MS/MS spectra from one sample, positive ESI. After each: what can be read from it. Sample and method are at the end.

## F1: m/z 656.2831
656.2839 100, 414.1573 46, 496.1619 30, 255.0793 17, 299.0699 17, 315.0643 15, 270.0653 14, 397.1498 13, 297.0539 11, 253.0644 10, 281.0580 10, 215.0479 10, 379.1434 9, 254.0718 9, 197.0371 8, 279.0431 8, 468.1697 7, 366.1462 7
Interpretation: No confident formula. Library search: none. Retention time: 3.2 min.

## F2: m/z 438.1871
146.0965 100 C10H12N+, 190.1230 80 C12H16NO+, 120.0808 34 C8H10N+, 261.1237 32 C14H17N2O3+ (loss of C6H11NO5), 70.0651 22 C4H8N+, 88.0391 19 C3H6NO2+, 249.1238 13 C13H17N2O3+ (loss of C7H11NO5), 190.0859 12 C11H12NO2+, 72.0807 10 C4H10N+, 134.0809 8 C5H12NO3+, 102.0548 7 C4H8NO2+, 172.1124 6 C12H14N+, 136.0753 6 C8H10NO+, 129.0699 5 C10H9+, 101.1285 5, 86.0965 5 C5H12N+, 181.2102 5
Interpretation: Ion formula probably C20H28N3O8+. This ion alone may not settle the call. Estimated probability 0.59. Retention time: 3.2 min.

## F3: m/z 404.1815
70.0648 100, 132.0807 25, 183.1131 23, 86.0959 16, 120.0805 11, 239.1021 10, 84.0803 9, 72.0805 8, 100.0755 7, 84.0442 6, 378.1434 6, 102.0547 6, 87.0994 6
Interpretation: Formula candidates: C20H26N3O6+ (90% of fragment height). If right, neutral C20H25N3O6, [M+H]+. Assuming C20H26N3O6+: fragments: 239.1021 C11H15N2O4+, 183.1131 C9H15N2O2+, 132.0807 C9H10N+, 120.0805 C8H10N+, 102.0547 C4H8NO2+, 100.0755 C5H10NO+, 86.0959 C5H12N+, 84.0803 C5H10N+, 84.0442 C4H6NO+, 72.0805 C4H10N+, 70.0648 C4H8N+. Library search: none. Retention time: 3.2 min.

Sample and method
Source: Amycolatopsis japonicum
MS platform: Orbitrap ID-X
Preparation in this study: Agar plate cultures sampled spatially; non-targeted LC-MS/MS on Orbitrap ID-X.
Setting: agar plate
Data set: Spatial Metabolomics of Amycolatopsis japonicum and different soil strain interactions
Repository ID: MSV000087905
